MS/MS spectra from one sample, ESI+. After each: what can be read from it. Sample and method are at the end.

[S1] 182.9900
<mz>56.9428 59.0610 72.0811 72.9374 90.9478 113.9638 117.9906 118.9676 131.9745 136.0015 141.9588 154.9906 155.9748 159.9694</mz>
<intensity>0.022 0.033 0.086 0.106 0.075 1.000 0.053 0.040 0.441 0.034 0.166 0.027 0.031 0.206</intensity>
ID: Reads as inorganic or metal-containing ion. (p = 0.80). Retention 331 s.

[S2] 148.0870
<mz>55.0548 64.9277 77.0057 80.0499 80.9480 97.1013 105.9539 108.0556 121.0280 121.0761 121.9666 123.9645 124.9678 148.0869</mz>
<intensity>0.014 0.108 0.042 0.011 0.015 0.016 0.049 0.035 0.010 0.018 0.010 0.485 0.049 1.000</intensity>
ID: Best ion formula, uncertain: C8H10N3+. A better scan would help confirm this. Retention 331 s.

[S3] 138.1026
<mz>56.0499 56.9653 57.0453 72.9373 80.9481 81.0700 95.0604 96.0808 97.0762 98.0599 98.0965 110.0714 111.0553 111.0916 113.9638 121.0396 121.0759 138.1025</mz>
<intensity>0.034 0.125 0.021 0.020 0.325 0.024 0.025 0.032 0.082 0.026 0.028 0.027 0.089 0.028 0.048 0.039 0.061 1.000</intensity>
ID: Best ion formula, uncertain: C7H12N3+. Retention 333 s.

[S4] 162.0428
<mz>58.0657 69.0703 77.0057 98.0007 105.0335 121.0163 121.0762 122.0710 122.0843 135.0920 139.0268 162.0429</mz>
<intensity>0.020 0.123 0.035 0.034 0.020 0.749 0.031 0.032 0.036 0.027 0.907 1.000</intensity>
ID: Probably not a sample metabolite as such: calcium adduct ion, CaC2H10N4O2+. (p = 0.67). Retention 334 s.

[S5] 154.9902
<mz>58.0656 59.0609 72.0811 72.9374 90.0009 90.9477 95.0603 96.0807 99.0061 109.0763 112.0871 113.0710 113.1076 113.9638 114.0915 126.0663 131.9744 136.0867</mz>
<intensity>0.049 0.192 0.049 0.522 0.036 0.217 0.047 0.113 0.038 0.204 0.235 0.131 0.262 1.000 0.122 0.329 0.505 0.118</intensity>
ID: Probably not a sample metabolite as such: iron adduct ion, FeC4H7N2O+. (p = 0.93). Retention 335 s.

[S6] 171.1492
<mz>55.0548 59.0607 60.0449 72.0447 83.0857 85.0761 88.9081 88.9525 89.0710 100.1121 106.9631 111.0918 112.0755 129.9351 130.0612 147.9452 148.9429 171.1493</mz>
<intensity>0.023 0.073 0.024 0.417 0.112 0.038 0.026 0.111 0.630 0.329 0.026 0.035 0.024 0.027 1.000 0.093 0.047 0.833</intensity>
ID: Ion C9H19N2O+, likely [M+H]+ of C9H18N2O; structure open. (p = 0.90). Retention 335 s.
Assigned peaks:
171.1493: C9H19N2O+ precursor
100.1121: C6H14N+
89.0710: C3H9N2O+
83.0857: C6H11+
72.0447: C3H6NO+
59.0607: C2H7N2+
Structure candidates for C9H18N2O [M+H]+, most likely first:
3-amino-N-cyclohexylpropanamide, NCCC(=O)NC1CCCCC1, p=21%
3-amino-N-(1-methylcyclopentyl)propanamide, CC1(NC(=O)CCN)CCCC1, p=5%
2-amino-N-cyclohexylpropanamide, CC(N)C(=O)NC1CCCCC1, p=3%
3-Cyclohexyl-1,1-dimethylurea, CN(C)C(=O)NC1CCCCC1, p=3%
something else, p=68%

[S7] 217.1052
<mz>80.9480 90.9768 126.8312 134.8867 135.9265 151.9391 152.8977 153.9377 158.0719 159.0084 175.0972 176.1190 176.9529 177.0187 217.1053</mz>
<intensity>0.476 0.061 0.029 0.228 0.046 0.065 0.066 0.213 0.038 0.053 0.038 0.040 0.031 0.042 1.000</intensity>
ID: Reads as inorganic or metal-containing ion. A better scan would help confirm this. (p = 0.78). Retention 336 s.

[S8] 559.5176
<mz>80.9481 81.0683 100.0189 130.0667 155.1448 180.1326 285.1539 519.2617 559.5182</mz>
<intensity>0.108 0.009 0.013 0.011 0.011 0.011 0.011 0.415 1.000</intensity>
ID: The ion is C34H68N2NaO2+. This ion alone may not settle the call. Retention 337 s.

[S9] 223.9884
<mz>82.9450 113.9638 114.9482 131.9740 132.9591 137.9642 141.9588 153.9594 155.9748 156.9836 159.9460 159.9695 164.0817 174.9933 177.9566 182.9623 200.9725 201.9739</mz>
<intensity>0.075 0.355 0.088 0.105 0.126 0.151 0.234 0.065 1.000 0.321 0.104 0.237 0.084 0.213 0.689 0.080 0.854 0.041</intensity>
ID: Reads as inorganic or metal-containing ion. (p = 0.80). Retention 337 s.

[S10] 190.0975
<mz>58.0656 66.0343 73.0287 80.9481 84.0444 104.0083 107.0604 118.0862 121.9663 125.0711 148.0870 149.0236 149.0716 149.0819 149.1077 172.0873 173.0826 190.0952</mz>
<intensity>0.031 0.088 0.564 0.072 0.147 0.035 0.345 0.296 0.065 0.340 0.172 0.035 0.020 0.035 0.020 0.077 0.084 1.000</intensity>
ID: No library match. Formula: undetermined. Neutral losses: H2O to 172.0873, C2H2O to 148.0870. Small ions: 148.0870 C8H10N3+, 107.0604 C6H7N2+, 84.0444 C4H6NO+, 66.0343 C4H4N+, 58.0656 C3H8N+. Possible markers: 84.0444 (glutamate or glutamine fragment). Retention 338 s.

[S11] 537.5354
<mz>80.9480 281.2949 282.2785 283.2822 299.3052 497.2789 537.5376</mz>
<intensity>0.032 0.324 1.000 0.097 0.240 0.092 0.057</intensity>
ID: [M+H]+ of C34H68N2O2; a weak lead is N-[2-(hexadecanoylamino)ethyl]hexadecanamide, CCCCCCCCCCCCCCCC(=O)NCCNC(=O)CCCCCCCCCCCCCCC or something close to it. (p = 0.68). Retention 338 s.
Assigned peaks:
537.5376: C34H69N2O2+ precursor
299.3052: C18H39N2O+
282.2785: C18H36NO+
281.2949: C18H37N2+
Structure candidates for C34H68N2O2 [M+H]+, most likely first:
N-[2-(hexadecanoylamino)ethyl]hexadecanamide, CCCCCCCCCCCCCCCC(=O)NCCNC(=O)CCCCCCCCCCCCCCC, p=68%
something else, p=32%

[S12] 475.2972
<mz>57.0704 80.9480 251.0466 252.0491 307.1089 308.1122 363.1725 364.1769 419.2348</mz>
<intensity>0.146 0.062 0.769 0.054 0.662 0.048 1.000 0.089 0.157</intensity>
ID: Ion C28H44O4P+, likely [M+H]+ of C28H43O4P; structure open. (p = 0.90). Retention 339 s.
Assigned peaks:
419.2348: C24H36O4P+
363.1725: C20H28O4P+
307.1089: C16H20O4P+
251.0466: C12H12O4P+
57.0704: C4H9+
Structure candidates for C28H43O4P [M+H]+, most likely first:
bis(2,4-ditert-butylphenyl) hydrogen phosphate, CC(C)(C)c1ccc(OP(=O)(O)Oc2ccc(C(C)(C)C)cc2C(C)(C)C)c(C(C)(C)C)c1, p=30%
bis(2,6-ditert-butylphenyl) hydrogen phosphate, CC(C)(C)c1cccc(C(C)(C)C)c1OP(=O)(O)Oc1c(C(C)(C)C)cccc1C(C)(C)C, p=7%
CC(C)(C)CC(C)(C)c1ccc(OP(=O)(O)Oc2ccc(C(C)(C)CC(C)(C)C)cc2)cc1, p=4%
bis(3,5-ditert-butylphenyl) hydrogen phosphate, CC(C)(C)c1cc(OP(=O)(O)Oc2cc(C(C)(C)C)cc(C(C)(C)C)c2)cc(C(C)(C)C)c1, p=3%
something else, p=56%

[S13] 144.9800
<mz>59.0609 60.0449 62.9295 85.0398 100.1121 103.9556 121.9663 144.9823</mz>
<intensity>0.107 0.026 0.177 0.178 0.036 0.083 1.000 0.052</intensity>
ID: Reads as inorganic or metal-containing ion. A better scan would help confirm this. (p = 0.76). Retention 339 s.

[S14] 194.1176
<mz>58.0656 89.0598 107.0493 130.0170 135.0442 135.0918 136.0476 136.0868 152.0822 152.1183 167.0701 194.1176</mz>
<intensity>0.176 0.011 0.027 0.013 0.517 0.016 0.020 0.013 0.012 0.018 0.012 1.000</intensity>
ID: Ion C11H16NO2+, likely [M]+ of C11H16NO2; structure open. (p = 0.87). Retention 339 s.
Assigned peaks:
194.1176: C11H16NO2+ precursor
135.0442: C8H7O2+
107.0493: C7H7O+
58.0656: C3H8N+
Structure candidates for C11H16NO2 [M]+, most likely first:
(4-carboxyphenyl)methyl-trimethylazanium, C[N+](C)(C)Cc1ccc(C(=O)O)cc1, p=57%
(3-carboxyphenyl)methyl-trimethylazanium, C[N+](C)(C)Cc1cccc(C(=O)O)c1, p=6%
something else, p=37%

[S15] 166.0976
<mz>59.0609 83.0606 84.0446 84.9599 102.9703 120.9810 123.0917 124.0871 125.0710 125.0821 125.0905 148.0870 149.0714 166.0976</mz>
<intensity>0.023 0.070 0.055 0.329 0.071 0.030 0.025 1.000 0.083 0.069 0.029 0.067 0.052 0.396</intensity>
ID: Best ion formula, uncertain: C8H12N3O+. (p = 0.68). Retention 340 s.
Assigned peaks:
166.0976: C8H12N3O+ precursor
149.0714: C8H9N2O+
148.0870: C8H10N3+
125.0710: C6H9N2O+
124.0871: C6H10N3+
84.0446: C4H6NO+
83.0606: C4H7N2+
Structure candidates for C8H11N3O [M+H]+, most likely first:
N-(4,6-dimethylpyrimidin-2-yl)acetamide, CC(=O)Nc1nc(C)cc(C)n1, p=4%
1-(4,6-dimethyl-1,3,5-triazin-2-yl)propan-2-one, CC(=O)Cc1nc(C)nc(C)n1, p=3%
N-(2,6-dimethylpyrimidin-4-yl)acetamide, CC(=O)Nc1cc(C)nc(C)n1 (in silico), p=3%
something else, p=90%

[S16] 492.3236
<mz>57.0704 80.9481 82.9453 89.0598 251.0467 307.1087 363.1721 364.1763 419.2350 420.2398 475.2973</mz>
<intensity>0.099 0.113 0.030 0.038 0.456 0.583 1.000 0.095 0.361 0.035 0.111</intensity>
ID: [M+NH4]+ of C28H43O4P; best candidate, uncertain: bis(2,4-ditert-butylphenyl) hydrogen phosphate, CC(C)(C)c1ccc(OP(=O)(O)Oc2ccc(C(C)(C)C)cc2C(C)(C)C)c(C(C)(C)C)c1. Likely class: Organic phosphoric acids and derivatives. (p = 0.64). Retention 341 s.
Assigned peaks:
475.2973: C28H44O4P+
419.2350: C24H36O4P+
363.1721: C20H28O4P+
307.1087: C16H20O4P+
251.0467: C12H12O4P+
57.0704: C4H9+
Structure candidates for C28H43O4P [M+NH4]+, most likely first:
bis(2,4-ditert-butylphenyl) hydrogen phosphate, CC(C)(C)c1ccc(OP(=O)(O)Oc2ccc(C(C)(C)C)cc2C(C)(C)C)c(C(C)(C)C)c1, p=64%
bis(2,6-ditert-butylphenyl) hydrogen phosphate, CC(C)(C)c1cccc(C(C)(C)C)c1OP(=O)(O)Oc1c(C(C)(C)C)cccc1C(C)(C)C, p=4%
bis(3,5-ditert-butylphenyl) hydrogen phosphate, CC(C)(C)c1cc(OP(=O)(O)Oc2cc(C(C)(C)C)cc(C(C)(C)C)c2)cc(C(C)(C)C)c1, p=3%
something else, p=29%

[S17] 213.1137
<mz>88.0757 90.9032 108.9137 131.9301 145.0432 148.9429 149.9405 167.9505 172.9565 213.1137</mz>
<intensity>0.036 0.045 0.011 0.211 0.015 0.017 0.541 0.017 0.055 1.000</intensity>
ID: Reads as inorganic or metal-containing ion. (p = 0.80). Retention 341 s.

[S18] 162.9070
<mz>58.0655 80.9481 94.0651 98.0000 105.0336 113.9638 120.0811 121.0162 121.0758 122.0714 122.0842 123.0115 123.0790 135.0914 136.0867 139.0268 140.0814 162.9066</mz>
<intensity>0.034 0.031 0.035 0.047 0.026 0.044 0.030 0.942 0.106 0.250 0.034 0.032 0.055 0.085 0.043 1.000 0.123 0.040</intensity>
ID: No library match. Formula: undetermined. Retention 347 s.

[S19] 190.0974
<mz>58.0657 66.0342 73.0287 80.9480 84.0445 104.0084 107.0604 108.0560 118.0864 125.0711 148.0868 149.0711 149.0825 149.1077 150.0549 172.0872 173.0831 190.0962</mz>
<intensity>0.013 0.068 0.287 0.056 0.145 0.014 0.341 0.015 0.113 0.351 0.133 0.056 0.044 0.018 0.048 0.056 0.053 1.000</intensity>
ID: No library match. Formula: undetermined. Neutral losses: H2O to 172.0872, C2H2O to 148.0868. Small ions: 148.0868 C8H10N3+, 107.0604 C6H7N2+, 84.0445 C4H6NO+, 66.0342 C4H4N+. Possible markers: 84.0445 (glutamate or glutamine fragment). Retention 348 s.

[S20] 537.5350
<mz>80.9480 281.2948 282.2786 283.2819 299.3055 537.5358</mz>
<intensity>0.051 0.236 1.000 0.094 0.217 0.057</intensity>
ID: [M+H]+ of C34H68N2O2; a weak lead is N-[2-(hexadecanoylamino)ethyl]hexadecanamide, CCCCCCCCCCCCCCCC(=O)NCCNC(=O)CCCCCCCCCCCCCCC or something close to it. (p = 0.68). Retention 348 s.
Assigned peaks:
537.5358: C34H69N2O2+ precursor
299.3055: C18H39N2O+
282.2786: C18H36NO+
281.2948: C18H37N2+
Structure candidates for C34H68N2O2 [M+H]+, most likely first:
N-[2-(hexadecanoylamino)ethyl]hexadecanamide, CCCCCCCCCCCCCCCC(=O)NCCNC(=O)CCCCCCCCCCCCCCC, p=68%
something else, p=32%

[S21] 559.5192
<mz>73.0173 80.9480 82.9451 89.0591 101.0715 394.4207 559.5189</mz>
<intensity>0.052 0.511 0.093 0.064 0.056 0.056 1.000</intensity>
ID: The ion is C34H68N2NaO2+. This ion alone may not settle the call. Retention 349 s.

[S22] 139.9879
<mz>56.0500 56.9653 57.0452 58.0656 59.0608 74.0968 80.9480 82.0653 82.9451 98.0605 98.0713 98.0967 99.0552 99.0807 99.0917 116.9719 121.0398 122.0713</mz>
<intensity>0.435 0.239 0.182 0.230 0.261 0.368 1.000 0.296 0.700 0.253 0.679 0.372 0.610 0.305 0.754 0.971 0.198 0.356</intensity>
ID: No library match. Formula: undetermined. Retention 350 s.

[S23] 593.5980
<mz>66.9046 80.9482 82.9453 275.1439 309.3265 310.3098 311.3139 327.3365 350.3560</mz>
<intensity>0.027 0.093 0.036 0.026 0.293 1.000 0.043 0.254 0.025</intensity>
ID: Likely CCCCCCCCCCCCCCCCCC(=O)NCCNC(=O)CCCCCCCCCCCCCCCCC or a close isomer (C38H76N2O2, [M+H]+). (p = 0.75). Retention 352 s.
Assigned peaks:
327.3365: C20H43N2O+
310.3098: C20H40NO+
309.3265: C20H41N2+
Structure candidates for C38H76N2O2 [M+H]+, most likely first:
CCCCCCCCCCCCCCCCCC(=O)NCCNC(=O)CCCCCCCCCCCCCCCCC, p=75%
something else, p=25%

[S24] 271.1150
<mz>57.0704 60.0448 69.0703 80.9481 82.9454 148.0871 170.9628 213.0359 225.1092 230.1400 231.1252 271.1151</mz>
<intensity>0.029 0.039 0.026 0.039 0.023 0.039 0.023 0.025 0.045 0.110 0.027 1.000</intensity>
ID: Reads as inorganic or metal-containing ion. A better scan would help confirm this. (p = 0.78). Retention 353 s.

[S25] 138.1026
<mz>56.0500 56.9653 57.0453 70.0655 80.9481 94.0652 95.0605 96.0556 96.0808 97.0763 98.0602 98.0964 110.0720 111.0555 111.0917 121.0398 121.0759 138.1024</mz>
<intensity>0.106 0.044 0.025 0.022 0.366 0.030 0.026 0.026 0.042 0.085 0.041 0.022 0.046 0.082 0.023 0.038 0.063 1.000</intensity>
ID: Best ion formula, uncertain: C7H12N3+. Retention 354 s.

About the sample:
Source given for the study: environmental samples
Acquired on: Q Exactive
Preparation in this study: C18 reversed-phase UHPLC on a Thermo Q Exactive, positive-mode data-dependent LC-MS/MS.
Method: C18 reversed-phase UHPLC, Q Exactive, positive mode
Data set: EMP 500 Metabolomics
